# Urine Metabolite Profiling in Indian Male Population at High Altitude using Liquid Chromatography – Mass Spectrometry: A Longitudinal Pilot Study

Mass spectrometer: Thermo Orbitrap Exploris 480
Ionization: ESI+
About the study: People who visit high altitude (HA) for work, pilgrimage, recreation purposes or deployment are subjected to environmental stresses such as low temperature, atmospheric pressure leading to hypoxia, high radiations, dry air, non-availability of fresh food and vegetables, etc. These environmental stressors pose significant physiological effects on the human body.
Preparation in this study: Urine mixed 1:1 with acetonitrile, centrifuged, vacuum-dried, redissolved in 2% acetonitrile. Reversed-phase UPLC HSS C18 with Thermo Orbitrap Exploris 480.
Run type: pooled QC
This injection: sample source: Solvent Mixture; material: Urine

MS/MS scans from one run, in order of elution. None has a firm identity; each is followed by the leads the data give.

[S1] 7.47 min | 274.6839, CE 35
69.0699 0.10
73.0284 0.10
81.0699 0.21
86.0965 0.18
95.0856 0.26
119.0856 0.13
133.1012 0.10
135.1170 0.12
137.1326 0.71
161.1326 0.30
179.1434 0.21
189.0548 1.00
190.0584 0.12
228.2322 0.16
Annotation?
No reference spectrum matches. No formula scored well. By mass alone: 73.0284 C3H5O2+, 69.0699 C5H9+.

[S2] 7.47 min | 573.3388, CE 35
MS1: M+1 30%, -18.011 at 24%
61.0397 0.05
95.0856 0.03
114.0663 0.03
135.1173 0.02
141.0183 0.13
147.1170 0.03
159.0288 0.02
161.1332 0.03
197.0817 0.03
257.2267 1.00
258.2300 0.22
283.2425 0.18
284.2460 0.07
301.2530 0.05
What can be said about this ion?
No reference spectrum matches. Candidate ion formulas, none certain: C28H49N2O10+, score 0.59. The first would be C28H45NO10 as [M+NH4]+. Under C28H49N2O10+: peaks explained: 301.2530 C21H33O+, 283.2425 C21H31+, 257.2267 C19H29+, 141.0183 C6H5O4+.

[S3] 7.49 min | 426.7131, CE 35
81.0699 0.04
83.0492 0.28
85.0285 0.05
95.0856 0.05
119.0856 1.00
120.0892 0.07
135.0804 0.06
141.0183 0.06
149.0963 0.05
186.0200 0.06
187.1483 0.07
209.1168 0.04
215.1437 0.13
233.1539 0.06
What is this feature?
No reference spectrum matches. No formula scored well. By mass alone: 141.0183 C6H5O4+, 135.0804 C9H11O+, 119.0856 C9H11+, 95.0856 C7H11+, 85.0285 C4H5O2+, 83.0492 C5H7O+.

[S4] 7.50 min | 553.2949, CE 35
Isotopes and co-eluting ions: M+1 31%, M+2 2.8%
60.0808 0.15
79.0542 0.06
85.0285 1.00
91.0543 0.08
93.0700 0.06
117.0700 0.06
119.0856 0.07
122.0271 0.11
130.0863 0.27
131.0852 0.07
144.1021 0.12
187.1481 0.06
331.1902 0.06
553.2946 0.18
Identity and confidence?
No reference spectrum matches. Candidate ion formulas, none certain: C28H45N2O7S+, score 0.74. Under C28H45N2O7S+: fragments: 331.1902 C20H27O4+, 187.1481 C14H19+, 144.1021 C7H14NO2+, 131.0852 C10H11+, 130.0863 C6H12NO2+, 122.0271 C3H8NO2S+, 119.0856 C9H11+, 117.0700 C9H9+, 93.0700 C7H9+, 91.0543 C7H7+, 85.0285 C4H5O2+, 79.0542 C6H7+, 60.0808 C3H10N+.

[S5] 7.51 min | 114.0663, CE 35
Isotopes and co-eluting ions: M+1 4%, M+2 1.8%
44.0495 0.12 C2H6N+ (loss of C2H2N2O)
86.0713 0.06 C3H8N3+ (loss of CO)
114.0662 1.00 C4H8N3O+ precursor
What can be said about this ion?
[M+H]+ of C4H7N3O, probably Creatinine, CN1CC(=O)NC1=N.
Candidates for C4H7N3O [M+H]+, with the chance of each: Creatinine, CN1CC(=O)NC1=N 0.85; none of these 0.15

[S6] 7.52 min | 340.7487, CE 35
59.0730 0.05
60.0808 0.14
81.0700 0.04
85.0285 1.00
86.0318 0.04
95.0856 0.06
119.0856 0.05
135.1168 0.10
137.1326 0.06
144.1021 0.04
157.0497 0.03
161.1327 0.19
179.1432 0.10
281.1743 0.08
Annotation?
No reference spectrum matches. No formula scored well. By mass alone: 137.1326 C10H17+, 135.1168 C10H15+, 119.0856 C9H11+, 95.0856 C7H11+, 85.0285 C4H5O2+, 60.0808 C3H10N+.

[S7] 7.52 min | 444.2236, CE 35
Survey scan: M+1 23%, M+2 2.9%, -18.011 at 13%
57.0699 0.08 C4H9+
85.0649 0.15 C5H9O+
93.0700 0.11 C7H9+
105.0700 0.62 C8H9+
119.0857 0.11 C9H11+
121.1010 0.08 C9H13+
149.0598 0.17 C9H9O2+
149.0962 0.38 C10H13O+
151.0757 0.11 C9H11O2+
177.0912 1.00 C11H13O2+
178.0947 0.11
205.1587 0.11 C14H21O+
233.1539 0.90 C15H21O2+
234.1570 0.16
Best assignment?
Ion formula probably C21H34NO9+.

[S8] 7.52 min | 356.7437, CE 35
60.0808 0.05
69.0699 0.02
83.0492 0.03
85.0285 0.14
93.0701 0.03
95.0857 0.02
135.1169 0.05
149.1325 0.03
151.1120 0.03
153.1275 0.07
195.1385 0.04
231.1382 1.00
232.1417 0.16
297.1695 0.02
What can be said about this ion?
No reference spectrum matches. No formula scored well. By mass alone: 153.1275 C10H17O+, 135.1169 C10H15+, 85.0285 C4H5O2+, 60.0808 C3H10N+.

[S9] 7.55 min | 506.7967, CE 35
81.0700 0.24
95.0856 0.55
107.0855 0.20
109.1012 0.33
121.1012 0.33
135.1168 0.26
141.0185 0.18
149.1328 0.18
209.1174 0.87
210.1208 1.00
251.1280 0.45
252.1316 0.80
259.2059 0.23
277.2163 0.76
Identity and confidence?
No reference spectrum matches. No formula scored well. By mass alone: 149.1328 C11H17+, 141.0185 C6H5O4+, 135.1168 C10H15+, 121.1012 C9H13+, 109.1012 C8H13+, 107.0855 C8H11+, 95.0856 C7H11+, 81.0700 C6H9+.

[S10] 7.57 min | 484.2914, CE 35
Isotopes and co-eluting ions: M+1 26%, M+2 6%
109.1014 0.03
135.1171 0.04
141.0183 0.23 C6H5O4+
145.1012 0.06 C11H13+
147.1172 0.04
159.0290 0.03
159.1168 0.04 C12H15+
173.1328 0.03
199.1484 0.04 C15H19+
215.1795 0.12 C16H23+
255.2109 1.00 C19H27+
256.2143 0.21
273.2215 0.40 C19H29O+
274.2246 0.09
What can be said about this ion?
Likely Androsterone glucuronide, CC12CCC3C(CCC4CC(OC5OC(C(=O)O)C(O)C(O)C5O)CCC43C)C1CCC2=O or a close isomer (C25H38O8, [M+NH4]+). Likely class: Steroids and steroid derivatives.
Candidates for C25H38O8 [M+NH4]+, with the chance of each: Androsterone glucuronide, CC12CCC3C(CCC4CC(OC5OC(C(=O)O)C(O)C(O)C5O)CCC43C)C1CCC2=O 0.75; 5alpha-dihydrotestosterone 17-O-(beta-glucuronate), CC12CCC(=O)CC1CCC1C2CCC2(C)C(OC3OC(C(=O)O)C(O)C(O)C3O)CCC12 0.05; none of these 0.20

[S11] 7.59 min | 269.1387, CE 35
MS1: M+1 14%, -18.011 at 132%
85.0285 0.08 C4H5O2+
209.1175 1.00 C12H17O3+ (loss of C2H4O2)
210.1209 0.16
251.1277 0.03
What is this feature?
[M+H]+ of C14H20O5; best candidate, uncertain: CCCCCc1oc(CCC(=O)O)c(C(=O)O)c1C.
Candidates for C14H20O5 [M+H]+, with the chance of each: CCCCCc1oc(CCC(=O)O)c(C(=O)O)c1C 0.61; none of these 0.39

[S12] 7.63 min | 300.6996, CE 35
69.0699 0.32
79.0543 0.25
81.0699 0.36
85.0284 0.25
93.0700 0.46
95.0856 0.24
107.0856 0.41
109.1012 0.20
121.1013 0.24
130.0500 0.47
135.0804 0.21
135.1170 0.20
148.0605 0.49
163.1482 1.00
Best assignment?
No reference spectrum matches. No formula scored well. By mass alone: 95.0856 C7H11+, 93.0700 C7H9+, 85.0284 C4H5O2+, 81.0699 C6H9+, 79.0543 C6H7+, 69.0699 C5H9+.

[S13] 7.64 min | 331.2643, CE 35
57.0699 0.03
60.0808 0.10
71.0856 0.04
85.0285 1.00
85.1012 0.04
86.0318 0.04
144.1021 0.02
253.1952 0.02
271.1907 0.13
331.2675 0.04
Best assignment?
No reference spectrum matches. No formula scored well. By mass alone: 85.0285 C4H5O2+, 60.0808 C3H10N+.

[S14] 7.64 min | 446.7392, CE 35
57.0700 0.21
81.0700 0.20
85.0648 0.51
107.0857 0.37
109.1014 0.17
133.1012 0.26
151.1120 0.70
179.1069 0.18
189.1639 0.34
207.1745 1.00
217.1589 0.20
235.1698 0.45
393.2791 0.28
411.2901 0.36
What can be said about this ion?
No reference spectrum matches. No formula scored well. By mass alone: 151.1120 C10H15O+, 133.1012 C10H13+, 109.1014 C8H13+, 107.0857 C8H11+, 85.0648 C5H9O+, 81.0700 C6H9+, 57.0700 C4H9+.

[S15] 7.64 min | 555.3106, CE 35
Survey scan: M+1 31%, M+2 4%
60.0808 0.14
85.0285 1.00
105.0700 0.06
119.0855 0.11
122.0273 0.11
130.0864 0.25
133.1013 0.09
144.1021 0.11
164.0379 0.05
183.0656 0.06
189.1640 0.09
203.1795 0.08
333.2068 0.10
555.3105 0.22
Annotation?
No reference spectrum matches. Candidate ion formulas, none certain: C28H47N2O7S+, score 0.80. Under C28H47N2O7S+: fragment formulas: 333.2068 C20H29O4+, 203.1795 C15H23+, 189.1640 C14H21+, 183.0656 C9H11O4+, 164.0379 C5H10NO3S+, 144.1021 C7H14NO2+, 133.1013 C10H13+, 130.0864 C6H12NO2+, 122.0273 C3H8NO2S+, 119.0855 C9H11+, 105.0700 C8H9+, 85.0285 C4H5O2+, 60.0808 C3H10N+.

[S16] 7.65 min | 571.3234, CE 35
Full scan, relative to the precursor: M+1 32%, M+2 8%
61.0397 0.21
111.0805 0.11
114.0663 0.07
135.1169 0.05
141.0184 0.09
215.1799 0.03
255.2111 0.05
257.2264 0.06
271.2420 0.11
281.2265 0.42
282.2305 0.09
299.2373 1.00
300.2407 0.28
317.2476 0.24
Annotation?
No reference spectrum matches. Candidate ion formulas, none certain: C28H47N2O10+, score 0.72. The first would be C28H43NO10 as [M+NH4]+. Under C28H47N2O10+: assigned ions: 317.2476 C21H33O2+, 299.2373 C21H31O+, 281.2265 C21H29+, 271.2420 C20H31+, 257.2264 C19H29+, 255.2111 C19H27+, 141.0184 C6H5O4+, 135.1169 C10H15+, 111.0805 C7H11O+.

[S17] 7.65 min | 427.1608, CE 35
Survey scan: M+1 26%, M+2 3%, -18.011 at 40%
85.0285 0.09 C4H5O2+
85.0648 0.04
119.0856 0.39 C9H11+
121.1012 0.12 C9H13+
123.0806 0.07 C8H11O+
133.1011 0.03
141.0184 0.09 C6H5O4+
209.1174 1.00 C12H17O3+
210.1209 0.13
225.1852 0.04
247.1332 0.05 C15H19O3+
251.1281 0.13 C14H19O4+
275.1282 0.07 C16H19O4+
367.1393 0.11 C18H23O8+ (loss of C2H4O2)
Identity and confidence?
Ion formula C20H27O10+; adduct and structure open. This scan alone may not settle the call.

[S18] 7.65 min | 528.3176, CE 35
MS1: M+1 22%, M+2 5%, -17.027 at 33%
111.0805 0.08 C7H11O+
114.0665 0.23
141.0184 0.15 C6H5O4+
151.0755 0.21 C9H11O2+
257.2267 0.11 C19H29+
271.2418 0.11 C20H31+
281.2268 0.38 C21H29+
282.2298 0.09
299.2007 0.09
299.2373 1.00 C21H31O+
300.2407 0.21
309.2583 0.12
317.2116 0.10 C20H29O3+
317.2471 0.21 C21H33O2+
What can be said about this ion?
C27H46NO9+; most likely C27H42O9 as [M+NH4]+. No structure assigned.
Candidates for C27H42O9 [M+NH4]+, with the chance of each: 17alpha-hydroxypregnanolone glucuronide, CC(=O)C1(O)CCC2C3CCC4CC(OC5OC(C(=O)O)C(O)C(O)C5O)CCC4(C)C3CCC21C 0.41; CC12CCC(OC3OC(C(=O)O)C(O)C(O)C3O)CC1CCC1C2CCC2(C)C(C(=O)CO)CCC12 0.03; CC12CCC(O)CC1CCC1C2CCC2(C)C(C(=O)COC3OC(C(=O)O)C(O)C(O)C3O)CCC12 0.03; none of these 0.53

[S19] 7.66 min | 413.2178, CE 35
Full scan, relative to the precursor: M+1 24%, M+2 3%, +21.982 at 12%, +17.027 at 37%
76.0393 0.04
109.1012 0.04 C8H13+
119.0856 0.05 C9H11+
121.1012 1.00 C9H13+
122.1046 0.09
125.0961 0.13 C8H13O+
141.0183 0.03
145.1013 0.12 C11H13+
159.1170 0.07 C12H15+
161.1325 0.05 C12H17+
201.1638 0.06 C15H21+
219.1750 0.05 C15H23O+
321.2586 0.04
339.2682 0.06
Which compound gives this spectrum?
C21H33O8+; most likely C21H32O8 as [M+H]+. No structure assigned.

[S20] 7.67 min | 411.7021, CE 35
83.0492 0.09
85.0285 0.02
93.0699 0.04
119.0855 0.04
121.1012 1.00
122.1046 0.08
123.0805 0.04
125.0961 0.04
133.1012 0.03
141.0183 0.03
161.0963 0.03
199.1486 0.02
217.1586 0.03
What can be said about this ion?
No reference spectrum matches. No formula scored well. By mass alone: 121.1012 C9H13+, 83.0492 C5H7O+.

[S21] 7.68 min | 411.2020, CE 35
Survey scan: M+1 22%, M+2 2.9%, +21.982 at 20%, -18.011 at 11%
83.0492 0.09 C5H7O+
85.0284 0.02
93.0700 0.04 C7H9+
119.0857 0.04
121.1013 1.00 C9H13+
122.1047 0.08
123.0804 0.04 C8H11O+
125.0964 0.03
141.0184 0.04
149.0961 0.02
157.1014 0.02
161.0962 0.03
217.1590 0.03
Best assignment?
Ion formula probably C21H31O8+.

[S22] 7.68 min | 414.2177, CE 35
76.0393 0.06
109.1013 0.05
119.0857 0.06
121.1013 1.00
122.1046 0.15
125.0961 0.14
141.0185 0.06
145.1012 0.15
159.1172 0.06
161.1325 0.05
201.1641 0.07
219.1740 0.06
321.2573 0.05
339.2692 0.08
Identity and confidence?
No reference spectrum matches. Candidate ion formulas, none certain: C17H38NO6P2+, score 0.53. The first would be C17H37NO6P2 as [M+H]+. Under C17H38NO6P2+: fragments: 219.1740 C15H23O+, 201.1641 C15H21+, 161.1325 C12H17+, 159.1172 C12H15+, 145.1012 C11H13+, 125.0961 C8H13O+, 121.1013 C9H13+, 119.0857 C9H11+, 109.1013 C8H13+, 76.0393 C2H6NO2+. The spectrum may be mixed.

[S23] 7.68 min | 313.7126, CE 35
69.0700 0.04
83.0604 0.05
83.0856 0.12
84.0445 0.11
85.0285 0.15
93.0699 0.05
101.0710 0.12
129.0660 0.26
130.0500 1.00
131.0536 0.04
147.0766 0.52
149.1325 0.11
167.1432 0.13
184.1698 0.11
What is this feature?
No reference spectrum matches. No formula scored well. By mass alone: 101.0710 C4H9N2O+, 85.0285 C4H5O2+, 84.0445 C4H6NO+, 83.0856 C6H11+.

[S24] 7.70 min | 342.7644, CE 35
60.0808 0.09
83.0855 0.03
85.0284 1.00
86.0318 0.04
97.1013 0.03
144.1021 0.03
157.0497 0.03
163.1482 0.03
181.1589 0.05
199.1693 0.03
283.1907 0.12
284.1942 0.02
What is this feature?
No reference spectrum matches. No formula scored well. By mass alone: 85.0284 C4H5O2+, 60.0808 C3H10N+.

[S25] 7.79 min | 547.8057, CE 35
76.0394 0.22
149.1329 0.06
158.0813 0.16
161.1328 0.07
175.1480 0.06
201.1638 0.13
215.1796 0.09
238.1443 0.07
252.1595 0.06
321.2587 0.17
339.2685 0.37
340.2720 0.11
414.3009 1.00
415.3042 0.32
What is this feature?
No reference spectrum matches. No formula scored well. By mass alone: 161.1328 C12H17+, 158.0813 C7H12NO3+, 149.1329 C11H17+, 76.0394 C2H6NO2+.

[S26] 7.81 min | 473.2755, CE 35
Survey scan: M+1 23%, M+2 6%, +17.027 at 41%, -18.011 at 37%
67.0542 0.79 C5H7+
69.0700 0.48 C5H9+
81.0699 1.00 C6H9+
93.0701 0.41 C7H9+
95.0856 0.97 C7H11+
107.0857 0.33 C8H11+
109.1012 0.56 C8H13+
114.0663 0.39
121.1012 0.75 C9H13+
123.1171 0.46 C9H15+
137.1328 0.37 C10H17+
139.1118 0.42 C9H15O+
141.0187 0.31 C6H5O4+
279.2323 0.50 C18H31O2+
Annotation?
Ion formula probably C24H41O9+.

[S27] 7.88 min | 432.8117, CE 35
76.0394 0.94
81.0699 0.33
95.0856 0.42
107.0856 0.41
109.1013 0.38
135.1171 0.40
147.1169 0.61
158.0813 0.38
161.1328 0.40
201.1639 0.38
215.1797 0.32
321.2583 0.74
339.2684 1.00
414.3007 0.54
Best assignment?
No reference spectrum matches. No formula scored well. By mass alone: 161.1328 C12H17+, 158.0813 C7H12NO3+, 147.1169 C11H15+, 135.1171 C10H15+, 109.1013 C8H13+, 107.0856 C8H11+, 95.0856 C7H11+, 81.0699 C6H9+, 76.0394 C2H6NO2+.

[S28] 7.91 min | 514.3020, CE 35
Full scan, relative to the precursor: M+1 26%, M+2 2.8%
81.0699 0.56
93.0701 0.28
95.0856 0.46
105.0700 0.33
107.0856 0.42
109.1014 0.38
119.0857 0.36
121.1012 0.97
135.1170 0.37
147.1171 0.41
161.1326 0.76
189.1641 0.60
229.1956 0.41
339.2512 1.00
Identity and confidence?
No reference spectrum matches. No formula scored well. By mass alone: 161.1326 C12H17+, 147.1171 C11H15+, 135.1170 C10H15+, 121.1012 C9H13+, 119.0857 C9H11+, 109.1014 C8H13+, 107.0856 C8H11+, 105.0700 C8H9+, 95.0856 C7H11+, 93.0701 C7H9+, 81.0699 C6H9+.

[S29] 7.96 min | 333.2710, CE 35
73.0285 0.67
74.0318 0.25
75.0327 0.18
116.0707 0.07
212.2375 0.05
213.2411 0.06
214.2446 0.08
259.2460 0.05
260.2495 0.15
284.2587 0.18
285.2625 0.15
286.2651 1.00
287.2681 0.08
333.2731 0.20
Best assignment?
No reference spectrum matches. No formula scored well. By mass alone: 116.0707 C5H10NO2+, 73.0285 C3H5O2+.
